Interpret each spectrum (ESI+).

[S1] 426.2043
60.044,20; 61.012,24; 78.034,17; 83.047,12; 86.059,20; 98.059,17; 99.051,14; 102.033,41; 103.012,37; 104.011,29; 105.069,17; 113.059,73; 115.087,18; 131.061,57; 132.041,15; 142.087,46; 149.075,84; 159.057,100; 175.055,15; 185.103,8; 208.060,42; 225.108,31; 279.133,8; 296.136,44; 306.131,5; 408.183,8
By mass alone: 142.087 C7H12NO2+, 115.087 C5H11N2O+, 86.059 C4H8NO+, 60.044 C2H6NO+. RT = 986 s

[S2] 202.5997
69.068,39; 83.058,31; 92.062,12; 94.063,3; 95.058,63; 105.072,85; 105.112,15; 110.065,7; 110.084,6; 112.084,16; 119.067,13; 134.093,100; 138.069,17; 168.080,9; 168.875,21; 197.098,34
No confident match or formula. RT = 987 s

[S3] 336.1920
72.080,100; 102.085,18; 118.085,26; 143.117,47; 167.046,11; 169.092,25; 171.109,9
Ion C17H26N3O4+, likely [M+H]+ of C17H25N3O4; structure open. RT = 999 s.
Annotated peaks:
143.117: C7H15N2O+ loss of C10H11NO3
118.085: C5H12NO2+
72.080: C4H10N+
Ranked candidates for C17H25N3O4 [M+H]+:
Val-Ala-Phe, CC(NC(=O)C(N)C(C)C)C(=O)NC(Cc1ccccc1)C(=O)O: 0.13
Ala-Val-Phe, CC(N)C(=O)NC(C(=O)NC(Cc1ccccc1)C(=O)O)C(C)C: 0.04
not listed: 0.83

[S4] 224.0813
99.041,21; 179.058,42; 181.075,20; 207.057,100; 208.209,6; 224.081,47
Tentatively phenazine-1-carboxamide, NC(=O)c1cccc2nc3ccccc3nc12 (C13H9N3O, [M+H]+). RT = 1000 s

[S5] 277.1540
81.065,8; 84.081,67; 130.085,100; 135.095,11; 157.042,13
By mass alone: 84.081 C5H10N+. Commonly read as 84.081 (lysine or pipecolate immonium), though other structures fit. Formula candidates: C15H21N2O3+ 0.41. RT = 1001 s

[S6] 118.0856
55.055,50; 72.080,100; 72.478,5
The ion is C5H12NO2+. Likely class: Carboxylic acids and derivatives. RT = 1024 s.
Annotated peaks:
72.080: C4H10N+ loss of CH2O2
55.055: C4H7+ loss of CH5NO2

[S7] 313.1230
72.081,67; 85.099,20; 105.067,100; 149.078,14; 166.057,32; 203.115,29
By mass alone: 85.099 C6H13+, 72.081 C4H10N+. RT = 1025 s

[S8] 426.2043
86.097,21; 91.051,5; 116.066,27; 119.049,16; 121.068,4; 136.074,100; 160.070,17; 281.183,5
Tentatively Phe-Tyr-Pro, NC(Cc1ccccc1)C(=O)NC(Cc1ccc(O)cc1)C(=O)N1CCCC1C(=O)O or a related isomer (C23H27N3O5, [M+H]+). This scan alone may not settle the call. RT = 1028 s.
Annotated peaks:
160.070: C5H10N3O3+
136.074: C8H10NO+
119.049: C8H7O+
91.051: C2H7N2O2+
86.097: C5H12N+
Ranked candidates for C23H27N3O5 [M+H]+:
Phe-Tyr-Pro, NC(Cc1ccccc1)C(=O)NC(Cc1ccc(O)cc1)C(=O)N1CCCC1C(=O)O: 0.53
not listed: 0.47

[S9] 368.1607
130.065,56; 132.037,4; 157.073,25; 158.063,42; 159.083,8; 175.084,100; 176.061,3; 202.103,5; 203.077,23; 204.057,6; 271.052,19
Ion C20H22N3O4+, likely [M+H]+ of C20H21N3O4; structure open. RT = 1032 s.
Annotated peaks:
175.084: C10H11N2O+ loss of C10H11NO3
157.073: C10H9N2+
130.065: C9H8N+
Ranked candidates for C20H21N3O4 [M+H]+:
O=C(O)CCC(=NNC(=O)CNC(=O)Cc1ccccc1)c1ccccc1: 0.11
not listed: 0.89

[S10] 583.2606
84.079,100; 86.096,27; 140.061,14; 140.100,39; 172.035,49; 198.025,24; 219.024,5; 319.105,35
By mass alone: 86.096 C5H12N+, 84.079 C5H10N+. Commonly read as 86.096 (leucine or isoleucine immonium), 84.079 (lysine or pipecolate immonium), though other structures fit. RT = 1032 s

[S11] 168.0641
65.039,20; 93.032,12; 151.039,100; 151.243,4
Tentative composition C8H10NO3+. RT = 1033 s.
Annotated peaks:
151.039: C8H7O3+ loss of NH3
93.032: C6H5O+ loss of C2H5NO2
65.039: C5H5+ loss of C3H5NO3

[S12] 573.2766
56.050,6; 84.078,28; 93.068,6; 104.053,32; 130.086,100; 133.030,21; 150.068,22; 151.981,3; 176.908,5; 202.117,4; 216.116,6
By mass alone: 84.078 C5H10N+, 56.050 C3H6N+. Commonly read as 84.078 (lysine or pipecolate immonium), though other structures fit. RT = 1042 s

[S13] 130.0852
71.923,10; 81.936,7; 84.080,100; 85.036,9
By mass alone: 84.080 C5H10N+. Commonly read as 84.080 (lysine or pipecolate immonium), though other structures fit. Formula candidates: C6H12NO2+ 0.22. RT = 1046 s

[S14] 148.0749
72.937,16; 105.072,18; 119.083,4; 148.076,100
Tentative composition C9H10NO+. RT = 1049 s

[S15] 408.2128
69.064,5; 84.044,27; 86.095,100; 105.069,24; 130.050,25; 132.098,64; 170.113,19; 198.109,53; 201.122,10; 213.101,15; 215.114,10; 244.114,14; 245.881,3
Ion C20H30N3O6+, likely [M+H]+ of C20H29N3O6; structure open. Likely class: Carboxylic acids and derivatives. RT = 1052 s.
Annotated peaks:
244.114: C11H18NO5+ loss of C9H12N2O
213.101: C13H13N2O+ loss of C7H17NO5
201.122: C9H17N2O3+
130.050: C5H8NO3+
105.069: C8H9+
86.095: C5H12N+
84.044: C4H6NO+

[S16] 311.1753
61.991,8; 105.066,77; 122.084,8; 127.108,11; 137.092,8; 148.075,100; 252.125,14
Ion C19H23N2O2+, likely [M+H]+ of C19H22N2O2; structure open. RT = 1060 s.
Annotated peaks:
148.075: C9H10NO+ loss of C10H13NO
105.066: C3H9N2O2+
Ranked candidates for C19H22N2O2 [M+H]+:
N,N'-bis(2-phenylethyl)propanediamide, O=C(CC(=O)NCCc1ccccc1)NCCc1ccccc1: 0.11
3-(4-acetylanilino)-N-[(4-methylphenyl)methyl]propanamide, CC(=O)c1ccc(NCCC(=O)NCc2ccc(C)cc2)cc1: 0.04
not listed: 0.85

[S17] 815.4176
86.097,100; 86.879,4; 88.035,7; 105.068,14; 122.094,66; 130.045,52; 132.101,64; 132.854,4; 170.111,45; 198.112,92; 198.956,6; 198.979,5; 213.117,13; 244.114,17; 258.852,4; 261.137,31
Tentative composition C40H59N6O12+. Another ion of the same compound would help confirm this. RT = 1061 s.
Annotated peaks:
261.137: C18H17N2+
213.117: C5H17N4O5+
198.112: C10H16NO3+
132.101: C6H14NO2+
122.094: C8H12N+
105.068: C8H9+
86.097: C5H12N+

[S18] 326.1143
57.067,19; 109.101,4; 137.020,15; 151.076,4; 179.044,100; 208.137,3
Formula candidates: C15H18F2N3OS+ 0.54; C17H16N3O4+ 0.35. The first would be C15H17F2N3OS as [M+H]+. Assuming C15H18F2N3OS+: peaks explained: 179.044 C6H9F2N2S+, 137.020 C8H3F2+. RT = 1069 s

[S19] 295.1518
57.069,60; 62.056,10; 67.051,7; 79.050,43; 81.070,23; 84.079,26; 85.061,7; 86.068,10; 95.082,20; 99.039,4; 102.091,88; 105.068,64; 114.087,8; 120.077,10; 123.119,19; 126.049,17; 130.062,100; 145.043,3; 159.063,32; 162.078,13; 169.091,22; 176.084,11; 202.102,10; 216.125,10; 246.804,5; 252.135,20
By mass alone: 84.079 C5H10N+, 57.069 C4H9+. Commonly read as 84.079 (lysine or pipecolate immonium), though other structures fit. RT = 1080 s

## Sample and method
Source: Streptomyces sp.
Acquired on: 6530A Q-TOF LC/MS
Run details: latitude and longitude as deposited: 18.06 N, 89.48 W; strain: KL118A
Project: Mexican Actinobacterial Isolates
